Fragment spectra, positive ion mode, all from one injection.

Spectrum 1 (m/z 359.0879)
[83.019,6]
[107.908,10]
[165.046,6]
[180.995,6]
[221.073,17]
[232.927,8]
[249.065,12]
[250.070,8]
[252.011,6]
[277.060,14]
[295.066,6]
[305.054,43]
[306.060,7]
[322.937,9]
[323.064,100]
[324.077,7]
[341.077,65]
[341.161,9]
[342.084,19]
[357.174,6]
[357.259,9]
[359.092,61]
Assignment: Neutral losses: H2O to 341.077, 3 H2O to 305.054. Retention time: 118 s.

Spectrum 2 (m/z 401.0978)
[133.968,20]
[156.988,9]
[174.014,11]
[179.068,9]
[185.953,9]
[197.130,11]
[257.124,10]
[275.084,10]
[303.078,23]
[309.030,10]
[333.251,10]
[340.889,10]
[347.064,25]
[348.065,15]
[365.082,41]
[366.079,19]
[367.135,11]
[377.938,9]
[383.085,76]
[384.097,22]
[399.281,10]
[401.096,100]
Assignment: Ion formula probably C19H17N2O8+. This scan alone may not settle the call. Retention time: 127 s.

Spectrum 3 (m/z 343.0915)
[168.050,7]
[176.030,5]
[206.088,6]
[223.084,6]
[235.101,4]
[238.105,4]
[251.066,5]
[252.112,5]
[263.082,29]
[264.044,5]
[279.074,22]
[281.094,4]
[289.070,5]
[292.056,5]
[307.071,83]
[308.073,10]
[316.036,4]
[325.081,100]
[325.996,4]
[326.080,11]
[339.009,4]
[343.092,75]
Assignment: Ion C17H15N2O6+, likely [M+H]+ of C17H14N2O6; structure open. (p = 0.82). Retention time: 132 s.
Peak formulas, by exact mass: 251.066 C11H11N2O5+ loss of C6H4O; 263.082 C16H11N2O2+ loss of CH4O4; 279.074 C16H11N2O3+ loss of CH2O2 + H2O; 289.070 C15H13O6+ loss of C2H2N2; 307.071 C17H11N2O4+ loss of 2 H2O; 325.081 C17H13N2O5+ loss of H2O; 343.092 precursor

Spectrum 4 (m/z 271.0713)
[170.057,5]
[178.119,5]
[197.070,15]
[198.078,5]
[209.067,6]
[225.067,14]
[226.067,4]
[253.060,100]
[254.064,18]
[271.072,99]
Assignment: Ion C14H11N2O4+, likely [M+H]+ of C14H10N2O4; structure open. This scan alone may not settle the call. (p = 0.70). Retention time: 138 s.
Ranked candidates for C14H10N2O4 [M+H]+: 5,10-dihydrophenazine-1,6-dicarboxylic acid, O=C(O)c1cccc2c1Nc1cccc(C(=O)O)c1N2, p=0.06; 3-[(3-carboxyphenyl)diazenyl]benzoic acid, O=C(O)c1cccc(N=Nc2cccc(C(=O)O)c2)c1, p=0.04; something else, p=0.90
Peak formulas, by exact mass: 197.070 C12H9N2O+ loss of C2H2O3; 253.060 C14H9N2O3+ loss of H2O; 271.072 precursor

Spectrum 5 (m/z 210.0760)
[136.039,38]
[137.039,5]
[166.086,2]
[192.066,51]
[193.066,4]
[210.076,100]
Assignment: [M+H]+ of C10H11NO4, probably 2-hydroxy-5-(propanoylamino)benzoic acid, CCC(=O)Nc1ccc(O)c(C(=O)O)c1. Likely class: Benzene and substituted derivatives. This scan alone may not settle the call. (p = 0.74). Retention time: 151 s.
Ranked candidates for C10H11NO4 [M+H]+: 2-hydroxy-5-(propanoylamino)benzoic acid, CCC(=O)Nc1ccc(O)c(C(=O)O)c1, p=0.74; something else, p=0.26
Peak formulas, by exact mass: 136.039 C7H6NO2+ loss of C3H6O2; 166.086 C9H12NO2+ loss of CO2; 192.066 C10H10NO3+ loss of H2O; 210.076 precursor

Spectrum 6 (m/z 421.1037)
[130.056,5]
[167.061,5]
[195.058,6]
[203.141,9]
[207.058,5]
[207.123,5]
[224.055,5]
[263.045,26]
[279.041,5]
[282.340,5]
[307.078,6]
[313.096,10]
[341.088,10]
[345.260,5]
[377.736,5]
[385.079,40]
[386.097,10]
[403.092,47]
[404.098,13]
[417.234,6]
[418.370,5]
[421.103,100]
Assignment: Ion C22H17N2O7+, likely [M+H]+ of C22H16N2O7; structure open. This scan alone may not settle the call. (p = 0.88). Retention time: 154 s.
Peak formulas, by exact mass: 167.061 C11H7N2+; 224.055 C10H10NO5+ loss of C12H7NO2; 313.096 C20H13N2O2+ loss of C2H4O5; 341.088 C18H15NO6+•; 385.079 C22H13N2O5+ loss of 2 H2O; 403.092 C22H15N2O6+ loss of H2O; 421.103 precursor

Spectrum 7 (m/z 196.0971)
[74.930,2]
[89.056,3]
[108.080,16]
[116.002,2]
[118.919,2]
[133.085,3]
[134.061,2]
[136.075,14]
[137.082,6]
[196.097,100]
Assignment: Ion formula C10H14NO3+; adduct and structure open. This scan alone may not settle the call. (p = 0.93). Retention time: 166 s.
Peak formulas, by exact mass: 108.080 C7H10N+ loss of C3H4O3; 136.075 C8H10NO+ loss of C2H4O2; 196.097 precursor

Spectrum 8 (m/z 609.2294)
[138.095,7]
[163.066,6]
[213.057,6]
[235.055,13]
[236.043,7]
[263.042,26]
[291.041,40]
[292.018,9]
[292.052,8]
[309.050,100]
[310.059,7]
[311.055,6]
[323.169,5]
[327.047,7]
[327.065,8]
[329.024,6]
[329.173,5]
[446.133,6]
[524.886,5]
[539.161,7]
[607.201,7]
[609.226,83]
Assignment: Ranked ion formulas (unconfirmed): C28H37N2O13+ 0.62. If right, neutral C28H36N2O13, [M+H]+. Under C28H37N2O13+: fragment formulas: 329.173 C20H25O4+, 323.169 C14H27O8+, 310.059 C6H16NO13+, 309.050 C16H9N2O5+, 292.052 C6H14NO12+. Retention time: 170 s.

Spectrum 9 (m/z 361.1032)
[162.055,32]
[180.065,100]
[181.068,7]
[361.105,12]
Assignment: Ion C17H17N2O7+, likely [M+H]+ of C17H16N2O7; structure open. (p = 0.90). Retention time: 178 s.
Peak formulas, by exact mass: 162.055 C9H8NO2+ loss of C8H9NO5; 180.065 C9H10NO3+ loss of C8H7NO4; 361.105 precursor

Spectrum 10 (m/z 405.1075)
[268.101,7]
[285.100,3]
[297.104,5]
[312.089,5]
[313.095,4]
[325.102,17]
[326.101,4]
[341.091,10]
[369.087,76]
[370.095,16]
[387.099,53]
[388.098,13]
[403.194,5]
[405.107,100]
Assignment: Ion C22H17N2O6+, likely [M+H]+ of C22H16N2O6; structure open. (p = 0.88). Retention time: 187 s.
Peak formulas, by exact mass: 285.100 C19H13N2O+ loss of C3H4O5; 313.095 C20H13N2O2+ loss of C2H4O4; 341.091 C21H13N2O3+ loss of CH2O2 + H2O; 369.087 C22H13N2O4+ loss of 2 H2O; 370.095 C22H14N2O4+•; 387.099 C22H15N2O5+ loss of H2O; 405.107 precursor

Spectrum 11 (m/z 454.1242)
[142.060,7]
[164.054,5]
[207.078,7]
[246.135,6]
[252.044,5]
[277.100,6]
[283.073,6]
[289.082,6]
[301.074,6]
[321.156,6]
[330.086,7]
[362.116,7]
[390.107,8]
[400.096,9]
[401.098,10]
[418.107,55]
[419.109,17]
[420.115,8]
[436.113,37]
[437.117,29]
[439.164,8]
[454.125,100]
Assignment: Neutral losses: H2O to 436.113, CH2O2 + H2O to 390.107. Low-mass fragments fit 142.060 C5H8N3O2+. Retention time: 190 s.

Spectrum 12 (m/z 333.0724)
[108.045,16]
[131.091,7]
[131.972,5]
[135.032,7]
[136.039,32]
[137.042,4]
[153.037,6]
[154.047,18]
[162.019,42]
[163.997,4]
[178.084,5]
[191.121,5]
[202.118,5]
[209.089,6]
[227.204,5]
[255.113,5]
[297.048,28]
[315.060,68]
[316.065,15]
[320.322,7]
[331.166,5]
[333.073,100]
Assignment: Ion formula C18H14NaO5+; adduct and structure open. This ion alone may not settle the call. Retention time: 191 s.

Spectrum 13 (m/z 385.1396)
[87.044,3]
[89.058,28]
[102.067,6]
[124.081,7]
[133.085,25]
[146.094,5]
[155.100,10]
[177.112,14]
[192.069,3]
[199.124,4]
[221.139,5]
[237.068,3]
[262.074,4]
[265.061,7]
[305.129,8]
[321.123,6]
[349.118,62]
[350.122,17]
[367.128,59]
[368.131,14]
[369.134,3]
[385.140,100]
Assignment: Neutral losses: H2O to 367.128, 2 H2O to 349.118. Retention time: 192 s.

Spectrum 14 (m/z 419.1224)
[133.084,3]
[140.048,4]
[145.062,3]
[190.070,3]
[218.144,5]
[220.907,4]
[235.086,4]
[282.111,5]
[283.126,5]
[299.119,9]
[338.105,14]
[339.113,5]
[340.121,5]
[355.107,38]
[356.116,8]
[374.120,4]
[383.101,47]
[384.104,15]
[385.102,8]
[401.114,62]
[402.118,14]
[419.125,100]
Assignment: Ion C23H19N2O6+, likely [M+H]+ of C23H18N2O6; structure open. (p = 0.81). Retention time: 205 s.
Peak formulas, by exact mass: 235.086 C15H11N2O+ loss of C8H8O5; 282.111 C17H16NO3+ loss of C6H3NO3; 338.105 C22H14N2O2+•; 339.113 C22H15N2O2+ loss of CH4O4; 355.107 C22H15N2O3+ loss of CH2O2 + H2O; 356.116 C22H16N2O3+•; 383.101 C23H15N2O4+ loss of 2 H2O; 401.114 C23H17N2O5+ loss of H2O; 419.125 precursor

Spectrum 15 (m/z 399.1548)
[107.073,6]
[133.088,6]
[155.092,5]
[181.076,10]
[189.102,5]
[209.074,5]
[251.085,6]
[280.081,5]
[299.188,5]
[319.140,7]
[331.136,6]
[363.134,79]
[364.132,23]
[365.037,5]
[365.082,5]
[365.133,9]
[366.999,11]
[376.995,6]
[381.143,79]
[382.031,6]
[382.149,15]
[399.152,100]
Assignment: Ion formula probably C21H23N2O6+. (p = 0.61). Retention time: 212 s.
Peak formulas, by exact mass: 181.076 C12H9N2+; 189.102 C11H13N2O+; 251.085 C20H11+ loss of CH12N2O6; 280.081 C13H14NO6+ loss of C8H9N; 363.134 C21H19N2O4+ loss of 2 H2O; 381.143 C21H21N2O5+ loss of H2O; 399.152 precursor

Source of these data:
Organism or sample type: Homo sapiens
Instrument: maXis
Study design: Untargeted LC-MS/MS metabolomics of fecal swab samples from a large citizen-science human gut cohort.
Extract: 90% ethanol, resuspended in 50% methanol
Clinical group: unhealthy (not otherwise specified)
Material: feces
Data set: AmericanGut3K dataset
